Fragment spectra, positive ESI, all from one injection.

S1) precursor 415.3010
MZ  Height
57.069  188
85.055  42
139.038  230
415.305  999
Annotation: Composition C21H44NaO6+; not identified further. Another ion of the same compound would help confirm this. Elutes at 151 s.

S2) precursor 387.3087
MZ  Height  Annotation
55.052  73  C4H7+
57.034  630  C3H5O+
57.070  635  C4H9+
59.048  157  C3H7O+
67.051  48
69.068  167
70.075  74
71.086  977  C5H11+
73.033  37
75.043  999  C3H7O2+
76.045  113
81.069  319  C6H9+
83.088  169
84.093  34
85.101  505  C6H13+
86.067  104
95.083  231
97.099  298
99.113  36
101.055  29
109.101  340  C8H13+
111.118  90  C8H15+
122.101  33
125.138  29
131.071  116  C6H11O3+
132.081  58
137.135  48
141.161  20
149.076  35
165.166  67
207.109  48
239.232  38
305.866  65
313.278  73
313.976  46
314.282  27
Annotation: Likely formula C22H42O5 ([M+H]+, ion C22H43O5+). Elutes at 159 s.

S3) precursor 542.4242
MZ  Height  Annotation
57.067  35
89.058  206  C4H9O2+
99.041  44
133.085  157  C6H13O3+
177.112  39  C8H17O4+
265.163  82  C12H25O6+
287.250  34
372.235  74
372.681  61
417.207  79
481.375  27  C25H53O8+ (C2H7NO lost)
525.396  280  C27H57O9+ (NH3 lost)
525.747  8
526.111  32
526.390  80  C26H56NO9+ (CH4 lost)
526.422  62
527.399  88
542.425  999  C27H60NO9+ precursor
Annotation: Composition C27H60NO9+; not identified further. Likely class: Organooxygen compounds. This scan alone may not settle the call. Elutes at 150 s.

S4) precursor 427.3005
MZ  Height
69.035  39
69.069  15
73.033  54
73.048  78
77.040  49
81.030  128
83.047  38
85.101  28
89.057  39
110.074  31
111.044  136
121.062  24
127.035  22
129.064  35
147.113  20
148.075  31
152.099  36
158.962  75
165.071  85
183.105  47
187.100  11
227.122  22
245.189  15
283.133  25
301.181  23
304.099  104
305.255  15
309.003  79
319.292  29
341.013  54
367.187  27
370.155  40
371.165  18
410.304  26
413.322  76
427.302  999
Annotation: Low-mass fragments fit 85.101 C6H13+, 69.069 C5H9+, 69.035 C4H5O+. Elutes at 161 s.

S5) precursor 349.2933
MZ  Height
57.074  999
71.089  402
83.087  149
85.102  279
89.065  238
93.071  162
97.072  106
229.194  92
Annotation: Tentative composition C19H41O5+. This scan alone may not settle the call. Much of the strong signal is not assigned to this ion. Elutes at 153 s.

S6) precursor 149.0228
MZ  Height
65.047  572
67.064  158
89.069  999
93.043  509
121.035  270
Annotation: Composition C8H5O3+; not identified further. This scan alone may not settle the call. Elutes at 154 s.

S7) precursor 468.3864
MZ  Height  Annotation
57.071  76  C4H9+
59.048  52  C3H7O+
69.071  54  C5H9+
71.088  39
73.062  32
85.100  95  C6H13+
89.059  999
97.108  21
98.102  56
103.040  45  C4H7O3+
112.118  24
117.090  22
127.146  59  C9H19+
128.151  42
133.086  221
134.089  87
169.197  54
170.199  64
177.110  130
230.127  35
239.152  34
257.247  82  C16H33O2+
283.174  72  C12H27O7+
284.176  39
301.282  33
302.269  42
409.304  37
449.320  43
451.360  25
452.359  52  C23H50NO7+ (CH4 lost)
Annotation: Tentatively Hexaethylene glycol monododecyl ether, CCCCCCCCCCCCOCCOCCOCCOCCOCCOCCO or a related isomer (C24H50O7, [M+NH4]+). Likely class: Organooxygen compounds. This scan alone may not settle the call. Elutes at 157 s.
Ranked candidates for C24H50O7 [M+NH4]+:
Hexaethylene glycol monododecyl ether, CCCCCCCCCCCCOCCOCCOCCOCCOCCOCCO, p=50%
not listed, p=50%

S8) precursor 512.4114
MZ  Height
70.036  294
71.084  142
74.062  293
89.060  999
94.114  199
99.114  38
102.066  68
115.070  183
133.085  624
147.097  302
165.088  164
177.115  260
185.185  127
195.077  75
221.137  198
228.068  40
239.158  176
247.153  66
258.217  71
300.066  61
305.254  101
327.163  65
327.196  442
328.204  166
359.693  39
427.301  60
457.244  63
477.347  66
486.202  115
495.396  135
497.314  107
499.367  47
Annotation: Composition C26H58NO8+; not identified further. This scan alone may not settle the call. Much of the strong signal is not assigned to this ion. Elutes at 158 s.

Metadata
Species: Antarctic bacteria
Acquired on: Agilent QTOF
Sample: treatment: sodium nitroprusside (SNP)
Dataset: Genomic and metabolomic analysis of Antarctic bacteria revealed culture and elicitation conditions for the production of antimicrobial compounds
